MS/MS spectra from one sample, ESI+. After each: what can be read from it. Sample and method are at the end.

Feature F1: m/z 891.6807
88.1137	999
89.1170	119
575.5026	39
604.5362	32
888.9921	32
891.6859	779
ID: Ion formula C55H96KO6+; adduct and structure open. Another ion of the same compound would help confirm this. It comes off at 10.0 min.

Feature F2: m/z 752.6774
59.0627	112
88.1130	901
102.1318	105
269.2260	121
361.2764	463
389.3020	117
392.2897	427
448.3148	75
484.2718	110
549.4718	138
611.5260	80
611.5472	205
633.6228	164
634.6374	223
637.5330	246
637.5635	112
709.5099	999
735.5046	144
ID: Ion formula probably C46H90NO6+. It comes off at 8.9 min.

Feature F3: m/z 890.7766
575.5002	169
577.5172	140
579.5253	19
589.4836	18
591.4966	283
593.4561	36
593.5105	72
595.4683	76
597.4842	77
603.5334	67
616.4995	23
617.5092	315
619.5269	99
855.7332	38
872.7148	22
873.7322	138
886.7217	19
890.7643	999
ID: Ion formula C55H104NO7+; adduct and structure open. (p = 0.99). It comes off at 9.5 min.
Assigned peaks: 575.5002 = C37H67O4+; 577.5172 = C37H69O4+; 589.4836 = C37H65O5+; 591.4966 = C37H67O5+; 593.5105 = C37H69O5+; 603.5334 = C39H71O4+; 619.5269 = C39H71O5+

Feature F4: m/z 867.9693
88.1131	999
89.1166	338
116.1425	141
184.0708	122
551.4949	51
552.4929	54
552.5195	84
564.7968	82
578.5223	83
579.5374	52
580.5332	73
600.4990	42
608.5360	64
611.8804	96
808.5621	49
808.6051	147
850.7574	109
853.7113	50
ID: By mass alone: 116.1425 C7H18N+, 88.1131 C5H14N+. It comes off at 10.0 min.

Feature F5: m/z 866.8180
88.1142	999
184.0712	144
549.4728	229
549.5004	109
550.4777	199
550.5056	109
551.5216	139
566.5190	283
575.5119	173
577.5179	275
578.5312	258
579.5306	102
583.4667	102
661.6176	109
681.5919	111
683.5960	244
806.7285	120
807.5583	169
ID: Ion formula C54H108NO6+; adduct and structure open. This scan alone may not settle the call. It comes off at 10.3 min.

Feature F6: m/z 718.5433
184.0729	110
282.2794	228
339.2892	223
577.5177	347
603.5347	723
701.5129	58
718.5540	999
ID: Ranked ion formulas (unconfirmed): C46H72NO5+ 0.08. It comes off at 8.9 min.

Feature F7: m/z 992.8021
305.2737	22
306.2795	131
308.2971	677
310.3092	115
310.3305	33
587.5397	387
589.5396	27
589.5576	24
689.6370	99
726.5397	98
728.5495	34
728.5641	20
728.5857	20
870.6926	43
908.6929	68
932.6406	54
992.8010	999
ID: Ion formula probably C59H111NO8P+. (p = 0.79). It comes off at 8.6 min.
Assigned peaks: 306.2795 = C20H36NO+; 310.3092 = C20H40NO+; 587.5397 = C39H71O3+; 726.5397 = C41H77NO7P+; 870.6926 = C50H97NO8P+; 992.8010 = C59H111NO8P+ (precursor)

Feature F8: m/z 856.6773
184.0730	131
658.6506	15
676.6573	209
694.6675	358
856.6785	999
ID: C49H95NO8P+; most likely C49H94NO8P as [M+H]+. No structure assigned. (p = 0.73). It comes off at 8.4 min.
Assigned peaks: 184.0730 = C5H15NO4P+; 658.6506 = C44H84NO2+; 676.6573 = C44H86NO3+; 856.6785 = C49H95NO8P+ (precursor)

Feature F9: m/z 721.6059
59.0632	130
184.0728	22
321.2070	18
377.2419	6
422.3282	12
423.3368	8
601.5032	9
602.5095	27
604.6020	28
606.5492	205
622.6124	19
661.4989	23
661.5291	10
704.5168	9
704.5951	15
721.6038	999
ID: Ion formula probably C43H81N2O6+. Another ion of the same compound would help confirm this. (p = 0.90). It comes off at 8.4 min.
Assigned peaks: 184.0728 = C9H12O4+•; 321.2070 = C19H29O4+; 422.3282 = C25H44NO4+; 602.5095 = C42H66O2+•; 604.6020 = C40H78NO2+; 622.6124 = C40H80NO3+ loss of C3HNO3; 721.6038 = C43H81N2O6+ (precursor)

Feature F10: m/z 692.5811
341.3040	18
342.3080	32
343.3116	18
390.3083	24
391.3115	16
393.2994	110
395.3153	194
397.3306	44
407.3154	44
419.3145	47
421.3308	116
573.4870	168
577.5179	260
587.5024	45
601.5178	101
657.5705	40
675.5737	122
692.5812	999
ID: Ion formula probably C42H78NO6+. It comes off at 8.4 min.
Assigned peaks: 341.3040 = C21H41O3+; 393.2994 = C24H41O4+; 395.3153 = C24H43O4+; 397.3306 = C24H45O4+; 407.3154 = C25H43O4+; 419.3145 = C26H43O4+; 421.3308 = C26H45O4+; 573.4870 = C37H65O4+; 577.5179 = C37H69O4+; 587.5024 = C38H67O4+; 601.5178 = C39H69O4+ loss of C3H9NO2; 657.5705 = C42H75NO4+•; 692.5812 = C42H78NO6+ (precursor)

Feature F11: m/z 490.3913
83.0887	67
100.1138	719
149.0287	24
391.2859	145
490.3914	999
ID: Ion formula probably C30H52NO4+. This scan alone may not settle the call. It comes off at 9.4 min.

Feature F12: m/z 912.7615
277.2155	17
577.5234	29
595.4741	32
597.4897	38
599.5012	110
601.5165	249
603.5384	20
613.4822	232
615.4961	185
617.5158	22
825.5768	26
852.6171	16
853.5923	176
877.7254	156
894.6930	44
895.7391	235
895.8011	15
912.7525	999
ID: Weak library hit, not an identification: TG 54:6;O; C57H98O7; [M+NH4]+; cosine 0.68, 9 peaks. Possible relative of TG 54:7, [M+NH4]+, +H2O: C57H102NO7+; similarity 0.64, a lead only. Neutral losses: NH3 to 895.7391, H2O + NH3 to 877.7254. It comes off at 9.3 min.

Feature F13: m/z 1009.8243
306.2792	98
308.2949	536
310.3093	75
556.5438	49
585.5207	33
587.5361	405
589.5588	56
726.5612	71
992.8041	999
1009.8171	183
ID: Ion formula probably C59H114N2O8P+. (p = 0.65). It comes off at 8.6 min.
Assigned peaks: 306.2792 = C20H36NO+; 308.2949 = C20H38NO+; 310.3093 = C20H40NO+; 556.5438 = C38H70NO+; 587.5361 = C34H71N2O5+; 992.8041 = C59H111NO8P+ loss of NH3
Chance of each structure for C59H110NO8P [M+NH4]+: CCCCCC=CCC=CCCCCCCCC(=O)OC(COCCCCCCCCC=CCCCCCCCC)COP(=O)(O)OCCNC(=O)CCCCCCCC=CCCCCCCCC (0.26); not listed (0.74)

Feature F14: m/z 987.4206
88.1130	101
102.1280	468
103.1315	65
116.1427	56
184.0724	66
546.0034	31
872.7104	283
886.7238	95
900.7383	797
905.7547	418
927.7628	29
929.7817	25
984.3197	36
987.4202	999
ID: By mass alone: 116.1427 C7H18N+, 102.1280 C6H16N+, 88.1130 C5H14N+. It comes off at 10.5 min.

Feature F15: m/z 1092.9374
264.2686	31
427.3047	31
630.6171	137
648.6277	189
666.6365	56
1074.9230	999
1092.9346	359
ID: C66H126NO10+; most likely C66H125NO10 as [M+H]+. No structure assigned. (p = 0.99). It comes off at 10.0 min.
Assigned peaks: 630.6171 = C42H80NO2+; 648.6277 = C42H82NO3+; 666.6365 = C42H84NO4+; 1074.9230 = C66H124NO9+ loss of H2O; 1092.9346 = C66H126NO10+ (precursor)
Chance of each structure for C66H125NO10 [M+H]+: CCCCCCC=CCCCCCCCCCC(=O)OC1C(OCC(NC(=O)C(O)CCCCCCCCCCCCCCCCCCCCCC)C(O)C=CCCCCCCCCCCCCC)OC(CO)C(O)C1O (0.15); not listed (0.85)

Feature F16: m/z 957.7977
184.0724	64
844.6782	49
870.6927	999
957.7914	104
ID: Ion formula probably C55H110N2O8P+. It comes off at 8.7 min.
Assigned peaks: 184.0724 = C5H15NO4P+; 844.6782 = C48H95NO8P+; 870.6927 = C50H97NO8P+ loss of C5H13N; 957.7914 = C55H110N2O8P+ (precursor)

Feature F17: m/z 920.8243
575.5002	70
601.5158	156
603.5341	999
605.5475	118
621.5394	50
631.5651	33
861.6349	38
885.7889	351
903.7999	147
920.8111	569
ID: Ion formula probably C57H110NO7+. It comes off at 9.6 min.
Assigned peaks: 575.5002 = C37H67O4+; 603.5341 = C39H71O4+; 605.5475 = C39H73O4+; 885.7889 = C57H105O6+ loss of H2O + NH3; 903.7999 = C57H107O7+ loss of NH3

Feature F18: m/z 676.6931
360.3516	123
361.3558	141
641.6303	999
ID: Reads as inorganic or metal-containing ion. (p = 0.80). It comes off at 9.2 min.

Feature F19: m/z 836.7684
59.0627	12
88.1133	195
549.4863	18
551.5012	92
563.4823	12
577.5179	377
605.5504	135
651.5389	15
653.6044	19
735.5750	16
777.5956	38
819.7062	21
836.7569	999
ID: Ion formula C52H102NO6+; adduct and structure open. This scan alone may not settle the call. (p = 0.92). It comes off at 9.8 min.
Assigned peaks: 549.4863 = C35H65O4+; 551.5012 = C35H67O4+; 577.5179 = C37H69O4+; 605.5504 = C39H73O4+; 653.6044 = C41H81O5+

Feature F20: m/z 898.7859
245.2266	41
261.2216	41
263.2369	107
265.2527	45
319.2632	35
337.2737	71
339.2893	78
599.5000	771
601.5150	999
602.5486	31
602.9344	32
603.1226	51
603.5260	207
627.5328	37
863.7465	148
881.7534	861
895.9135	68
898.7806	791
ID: Ion formula C57H104NO6+; adduct and structure open. It comes off at 10.2 min.

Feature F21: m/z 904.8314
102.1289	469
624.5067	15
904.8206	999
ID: Ion formula probably C57H110NO6+. This scan alone may not settle the call. It comes off at 10.1 min.

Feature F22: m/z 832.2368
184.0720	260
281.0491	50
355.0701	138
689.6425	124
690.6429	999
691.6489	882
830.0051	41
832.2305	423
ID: Reads as siloxane background ion. This scan alone may not settle the call. (p = 0.93). It comes off at 9.0 min.

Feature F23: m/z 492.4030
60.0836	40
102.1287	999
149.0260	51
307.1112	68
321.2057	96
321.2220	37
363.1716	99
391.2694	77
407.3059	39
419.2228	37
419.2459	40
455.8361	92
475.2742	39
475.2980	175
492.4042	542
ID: Ion formula probably C30H54NO4+. This spectrum alone may not be enough to confirm it. (p = 0.57). It comes off at 9.3 min.
Assigned peaks: 321.2057 = C19H29O4+; 492.4042 = C30H54NO4+ (precursor)

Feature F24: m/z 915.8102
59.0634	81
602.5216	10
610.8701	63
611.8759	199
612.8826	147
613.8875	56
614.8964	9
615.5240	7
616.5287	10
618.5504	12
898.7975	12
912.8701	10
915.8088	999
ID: Ion formula probably C57H107N2O6+. Another ion of the same compound would help confirm this. It comes off at 10.4 min.

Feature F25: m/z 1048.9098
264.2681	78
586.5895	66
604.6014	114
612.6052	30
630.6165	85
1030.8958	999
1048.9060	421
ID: Ion formula probably C64H122NO9+. Likely class: Sphingolipids. (p = 0.89). It comes off at 9.8 min.
Assigned peaks: 264.2681 = C18H34N+; 586.5895 = C40H76NO+; 604.6014 = C40H78NO2+; 630.6165 = C42H80NO2+; 1030.8958 = C64H120NO8+ loss of H2O; 1048.9060 = C64H122NO9+ (precursor)

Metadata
Run type: pooled QC
Title: Metabolomics Workbench ST000672 - GNPS - Diabetic Microvascular Plasma/Tissue Comparison (part II)
